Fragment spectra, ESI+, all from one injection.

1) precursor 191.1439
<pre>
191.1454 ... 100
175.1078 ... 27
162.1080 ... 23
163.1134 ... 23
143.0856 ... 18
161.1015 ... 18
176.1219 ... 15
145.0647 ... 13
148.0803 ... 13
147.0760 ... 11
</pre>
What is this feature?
Precursor loses C2H4 to 163.1134. Observed at 7.6 min.

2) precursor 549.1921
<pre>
228.0715 ... 100 = C7H18NO3S2+
155.0158 ... 87 = C7H7O2S+
395.0517 ... 82 = C17H19N2O3S3+
184.0445 ... 77 = C5H14NO2S2+
167.9955 ... 72
377.0469 ... 45 = C17H17N2O2S3+
396.0510 ... 21
378.0587 ... 18
229.0891 ... 17 = C11H17O3S+
378.1607 ... 14
</pre>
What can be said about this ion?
C27H37N2O4S3+; most likely C27H36N2O4S3 as [M+H]+. No structure assigned. (p = 0.75). Observed at 7.7 min.

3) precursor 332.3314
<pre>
240.2689 ... 100 = C16H34N+
332.3289 ... 69 = C23H42N+ (precursor)
241.2715 ... 14
106.0708 ... 3
183.1187 ... 3
249.2319 ... 2
165.0579 ... 2
153.0374 ... 2
239.1088 ... 2
197.7946 ... 2
</pre>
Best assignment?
Benzyl-dimethyl-tetradecylammonium, CCCCCCCCCCCCCC[N+](C)(C)Cc1ccccc1 or a close isomer (C23H42N, [M]+). Likely class: Benzene and substituted derivatives. This scan alone may not settle the call. (p = 0.90). Observed at 6.6 min.
Structure candidates for C23H42N [M]+, most likely first: Benzyl-dimethyl-tetradecylammonium, CCCCCCCCCCCCCC[N+](C)(C)Cc1ccccc1: 0.90; something else: 0.10

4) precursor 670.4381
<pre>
115.0868 ... 100 = C5H11N2O+
266.2126 ... 74 = C16H28NO2+
422.2728 ... 72
256.1333 ... 61 = C16H18NO2+
325.2488 ... 59 = C18H33N2O3+
353.2465 ... 57 = C24H33O2+
231.1740 ... 54 = C16H23O+
404.2568 ... 50 = C22H34N3O4+
284.2263 ... 50
238.2186 ... 47
</pre>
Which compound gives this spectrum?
C33H60N5O9+; most likely C33H59N5O9 as [M+H]+. No structure assigned. (p = 0.74). Observed at 6.5 min.
Structure candidates for C33H59N5O9 [M+H]+, most likely first: Stephensiolide I, CCCCCCCCCCCC(=O)NC1C(=O)NC(CO)C(=O)NC(CO)C(=O)NC(C(C)C)C(=O)NC(C(C)CC)C(=O)OC1C: 0.38; something else: 0.62

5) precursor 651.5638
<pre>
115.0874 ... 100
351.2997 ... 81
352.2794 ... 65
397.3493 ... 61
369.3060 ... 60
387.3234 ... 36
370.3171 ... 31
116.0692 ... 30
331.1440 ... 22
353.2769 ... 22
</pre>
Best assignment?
Small ions: 116.0692 C5H10NO2+, 115.0874 C5H11N2O+. Observed at 6.4 min.

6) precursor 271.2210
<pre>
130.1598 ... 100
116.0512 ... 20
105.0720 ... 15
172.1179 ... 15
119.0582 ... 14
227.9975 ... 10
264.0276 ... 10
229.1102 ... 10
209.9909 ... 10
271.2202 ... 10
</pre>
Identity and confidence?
Small ions: 172.1179 C6H14N5O+, 130.1598 C8H20N+. Observed at 6.6 min.

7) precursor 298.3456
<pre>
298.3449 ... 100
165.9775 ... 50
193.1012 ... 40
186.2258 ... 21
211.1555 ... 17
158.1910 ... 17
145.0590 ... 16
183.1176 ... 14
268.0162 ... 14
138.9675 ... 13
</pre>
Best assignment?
Best ion formula, uncertain: C20H44N+. Much of the strong signal is not assigned to this ion. Observed at 6.4 min.

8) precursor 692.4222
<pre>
692.4218 ... 100 = C33H59N5NaO9+ (precursor)
579.3380 ... 26
580.3437 ... 9
480.2734 ... 8 = C24H38N3O7+
301.1407 ... 5
674.3995 ... 4
115.0873 ... 3 = C5H11N2O+
533.3260 ... 2
116.0772 ... 2
481.2701 ... 2
</pre>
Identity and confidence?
Best ion formula, uncertain: C33H59N5NaO9+. Another ion of the same compound would help confirm this. (p = 0.67). Observed at 6.5 min.

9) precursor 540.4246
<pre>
340.3205 ... 100 = C21H42NO2+
283.2631 ... 31 = C18H35O2+
341.3260 ... 20
540.4166 ... 14
284.2710 ... 12
366.3366 ... 10 = C23H44NO2+
123.1145 ... 8
102.0911 ... 7 = C5H12NO+
342.3221 ... 3
367.3342 ... 2
</pre>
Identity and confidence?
C31H58NO6+; most likely C31H57NO6 as [M+H]+. No structure assigned. Likely class: Fatty Acyls. (p = 0.80). Observed at 6.8 min.
Structure candidates for C31H57NO6 [M+H]+, most likely first: CCCCCCCCCCCCCCCC(=O)OCCN1C(C)(C)CC(OC(=O)CCC(=O)O)CC1(C)C (in silico): 0.23; something else: 0.77

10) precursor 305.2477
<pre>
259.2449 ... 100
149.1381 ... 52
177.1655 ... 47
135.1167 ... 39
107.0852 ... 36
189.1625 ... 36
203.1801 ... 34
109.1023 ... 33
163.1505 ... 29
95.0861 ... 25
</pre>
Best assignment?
The ion is C20H33O2+. Observed at 7.5 min.

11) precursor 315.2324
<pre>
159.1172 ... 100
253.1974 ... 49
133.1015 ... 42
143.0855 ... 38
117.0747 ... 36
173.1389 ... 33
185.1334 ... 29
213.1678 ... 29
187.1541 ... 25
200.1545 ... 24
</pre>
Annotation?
The ion is C21H31O2+. Much of the strong signal is not assigned to this ion. Observed at 7.7 min.

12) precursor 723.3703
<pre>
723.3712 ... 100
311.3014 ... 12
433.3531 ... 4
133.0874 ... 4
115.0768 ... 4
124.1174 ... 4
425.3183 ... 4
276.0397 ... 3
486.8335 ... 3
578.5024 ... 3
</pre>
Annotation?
Best ion formula, uncertain: C36H60KO12+. Another ion of the same compound would help confirm this. Observed at 7.3 min.

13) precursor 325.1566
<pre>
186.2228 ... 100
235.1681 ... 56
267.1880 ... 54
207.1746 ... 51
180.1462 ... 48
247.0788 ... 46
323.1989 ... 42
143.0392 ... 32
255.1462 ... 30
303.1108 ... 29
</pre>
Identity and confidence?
Best ion formula, uncertain: C22H22NaO+. Another ion of the same compound would help confirm this. Much of the strong signal is not assigned to this ion. Observed at 6.9 min.

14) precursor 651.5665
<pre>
115.0870 ... 100 = C5H11N2O+
651.5616 ... 69 = C39H75N2O5+ (precursor)
369.3099 ... 66 = C21H41N2O3+
351.3002 ... 64 = C21H39N2O2+
352.2928 ... 32
370.3191 ... 31
333.2946 ... 18
116.0753 ... 17
133.0955 ... 17
397.3434 ... 17 = C23H45N2O3+
</pre>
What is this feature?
Best ion formula, uncertain: C39H75N2O5+. (p = 0.79). Observed at 7.1 min.
Structure candidates for C39H74N2O5 [M+H]+, most likely first: CCCCCCCCC=CCCCCCCCC(=O)OC(CCCCCCCC)CCCCCCC(=O)NC(CCCN)C(=O)O: 0.19; CCCCCCC=CCCCCCCCC(=O)OC(CCCCCCCCC)CCCCCCCC(=O)NC(CCCN)C(=O)O: 0.05; something else: 0.76

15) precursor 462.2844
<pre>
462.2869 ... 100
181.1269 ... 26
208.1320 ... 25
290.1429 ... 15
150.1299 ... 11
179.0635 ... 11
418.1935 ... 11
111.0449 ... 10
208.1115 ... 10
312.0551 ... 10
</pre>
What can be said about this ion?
Small ions: 111.0449 C6H7O2+. Observed at 6.9 min.

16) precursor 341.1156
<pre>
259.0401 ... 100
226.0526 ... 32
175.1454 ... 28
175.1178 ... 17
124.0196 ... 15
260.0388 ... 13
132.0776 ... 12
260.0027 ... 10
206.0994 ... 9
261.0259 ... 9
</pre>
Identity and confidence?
Best ion formula, uncertain: C19H21N2S2+. This scan alone may not settle the call. Much of the strong signal is not assigned to this ion. Observed at 7.5 min.

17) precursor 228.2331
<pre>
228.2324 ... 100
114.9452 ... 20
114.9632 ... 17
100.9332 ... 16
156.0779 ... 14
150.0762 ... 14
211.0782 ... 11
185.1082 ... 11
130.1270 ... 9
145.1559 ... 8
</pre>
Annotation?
Best ion formula, uncertain: C14H30NO+. This scan alone may not settle the call. Much of the strong signal is not assigned to this ion. Observed at 6.6 min.

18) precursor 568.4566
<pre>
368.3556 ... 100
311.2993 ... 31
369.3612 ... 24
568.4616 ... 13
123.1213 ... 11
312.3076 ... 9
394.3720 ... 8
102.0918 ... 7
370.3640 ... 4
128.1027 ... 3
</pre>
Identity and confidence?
Best ion formula, uncertain: C33H62NO6+. This scan alone may not settle the call. Observed at 7.4 min.

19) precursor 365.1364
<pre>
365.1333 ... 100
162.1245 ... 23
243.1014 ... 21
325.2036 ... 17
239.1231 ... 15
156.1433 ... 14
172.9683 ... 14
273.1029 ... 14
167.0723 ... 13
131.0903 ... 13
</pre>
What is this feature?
The ion is C20H22NaO5+. Another ion of the same compound would help confirm this. Observed at 6.3 min.

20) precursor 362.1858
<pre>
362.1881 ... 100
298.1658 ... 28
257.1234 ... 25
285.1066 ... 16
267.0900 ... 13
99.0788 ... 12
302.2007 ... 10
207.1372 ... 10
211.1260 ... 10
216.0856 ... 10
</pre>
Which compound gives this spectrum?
Best ion formula, uncertain: C22H24N3O2+. Observed at 7.3 min.

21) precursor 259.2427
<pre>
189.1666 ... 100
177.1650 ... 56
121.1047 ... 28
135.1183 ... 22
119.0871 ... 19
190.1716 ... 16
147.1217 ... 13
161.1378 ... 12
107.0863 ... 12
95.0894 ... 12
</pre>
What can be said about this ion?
The ion is C19H31+. This scan alone may not settle the call. Much of the strong signal is not assigned to this ion. Observed at 7.5 min.

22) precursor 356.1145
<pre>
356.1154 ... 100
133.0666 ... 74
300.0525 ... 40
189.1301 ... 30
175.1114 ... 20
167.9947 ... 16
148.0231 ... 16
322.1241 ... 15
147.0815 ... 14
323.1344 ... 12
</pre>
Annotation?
Precursor loses C4H8 to 300.0525. Observed at 7.1 min.

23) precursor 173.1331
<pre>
131.0858 ... 100 = C10H11+
132.0919 ... 21
115.0576 ... 9
157.0975 ... 8
130.0799 ... 7
146.0699 ... 6
128.0434 ... 5
128.0675 ... 5
136.0970 ... 4
</pre>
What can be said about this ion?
Best ion formula, uncertain: C13H17+. (p = 0.83). Observed at 6.7 min.

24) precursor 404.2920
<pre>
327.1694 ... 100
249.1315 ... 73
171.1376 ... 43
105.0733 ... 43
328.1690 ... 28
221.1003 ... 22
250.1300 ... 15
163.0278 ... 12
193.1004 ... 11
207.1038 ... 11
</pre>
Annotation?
Best ion formula, uncertain: C26H39NNaO+. Another ion of the same compound would help confirm this. Much of the strong signal is not assigned to this ion. Observed at 7.6 min.

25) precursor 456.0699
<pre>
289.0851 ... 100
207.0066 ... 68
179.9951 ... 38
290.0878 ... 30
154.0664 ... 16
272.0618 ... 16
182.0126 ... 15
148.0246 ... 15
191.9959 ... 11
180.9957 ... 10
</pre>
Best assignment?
Formula candidates: C17H18N3O10S+ (score 0.20, explains 100%). Observed at 7.4 min.

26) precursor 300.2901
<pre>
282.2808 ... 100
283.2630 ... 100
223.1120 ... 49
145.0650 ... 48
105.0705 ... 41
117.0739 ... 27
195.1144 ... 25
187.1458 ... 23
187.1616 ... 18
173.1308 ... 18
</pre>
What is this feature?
The ion is C18H38NO2+. Much of the strong signal is not assigned to this ion. Observed at 6.9 min.

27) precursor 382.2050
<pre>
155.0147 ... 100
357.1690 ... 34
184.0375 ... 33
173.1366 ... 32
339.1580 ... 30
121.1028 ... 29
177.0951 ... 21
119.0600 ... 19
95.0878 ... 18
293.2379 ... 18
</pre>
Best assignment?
Small ions: 119.0600 C7H7N2+. Observed at 6.6 min.

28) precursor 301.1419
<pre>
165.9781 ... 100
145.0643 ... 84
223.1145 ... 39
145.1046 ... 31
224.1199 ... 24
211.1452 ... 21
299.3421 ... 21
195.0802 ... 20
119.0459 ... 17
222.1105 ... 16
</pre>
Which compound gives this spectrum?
Best ion formula, uncertain: C16H22NaO4+. Another ion of the same compound would help confirm this. Much of the strong signal is not assigned to this ion. Observed at 6.5 min.

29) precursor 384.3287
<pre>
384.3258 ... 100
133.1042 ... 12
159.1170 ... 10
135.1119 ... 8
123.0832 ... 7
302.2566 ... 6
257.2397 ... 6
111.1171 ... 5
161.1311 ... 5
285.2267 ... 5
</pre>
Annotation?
Best ion formula, uncertain: C26H42NO+. This scan alone may not settle the call. Observed at 8.0 min.

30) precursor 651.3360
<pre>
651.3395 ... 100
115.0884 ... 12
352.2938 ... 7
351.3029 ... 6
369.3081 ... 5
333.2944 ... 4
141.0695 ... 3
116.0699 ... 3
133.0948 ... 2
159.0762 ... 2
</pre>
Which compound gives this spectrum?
Small ions: 141.0695 C11H9+, 116.0699 C5H10NO2+. Observed at 6.6 min.

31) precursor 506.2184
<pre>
191.1439 ... 100 = C13H19O+
192.1472 ... 14
506.2176 ... 12 = C30H36NO2S2+ (precursor)
177.0954 ... 4 = C8H17O2S+
450.1545 ... 4 = C26H28NO2S2+
316.0846 ... 4
339.2297 ... 3
175.1146 ... 2
</pre>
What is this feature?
Best ion formula, uncertain: C30H36NO2S2+. (p = 0.58). Observed at 7.9 min.

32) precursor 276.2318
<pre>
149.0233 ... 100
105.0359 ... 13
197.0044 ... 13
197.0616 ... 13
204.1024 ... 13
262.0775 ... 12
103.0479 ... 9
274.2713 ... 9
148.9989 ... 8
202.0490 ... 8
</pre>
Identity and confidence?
Best ion formula, uncertain: C18H30NO+. This scan alone may not settle the call. Much of the strong signal is not assigned to this ion. Observed at 6.5 min.

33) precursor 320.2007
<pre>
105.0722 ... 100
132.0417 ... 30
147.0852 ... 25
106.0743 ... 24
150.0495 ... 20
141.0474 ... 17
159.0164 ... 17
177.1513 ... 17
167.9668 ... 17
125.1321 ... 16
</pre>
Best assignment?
Best ion formula, uncertain: C22H26NO+. This scan alone may not settle the call. Much of the strong signal is not assigned to this ion. Observed at 6.8 min.

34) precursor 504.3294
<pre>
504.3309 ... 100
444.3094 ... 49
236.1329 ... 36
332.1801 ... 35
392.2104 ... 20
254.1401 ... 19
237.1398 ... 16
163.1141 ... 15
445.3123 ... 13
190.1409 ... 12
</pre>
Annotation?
The ion is C27H47NNaO6+. This scan alone may not settle the call. Observed at 7.7 min.

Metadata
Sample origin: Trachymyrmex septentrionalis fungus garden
Instrument: maXis
Latitude and longitude as deposited: 34.68 N, 78.60 W
Method: reverse phase C18, ESI positive, maXis Q-TOF
Extract: dichloromethane-methanol 2:1
Material: fungus garden
Data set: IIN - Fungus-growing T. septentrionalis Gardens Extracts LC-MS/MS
Tags: Trachymyrmex septentrionalis, Fungus-growing ants
Repository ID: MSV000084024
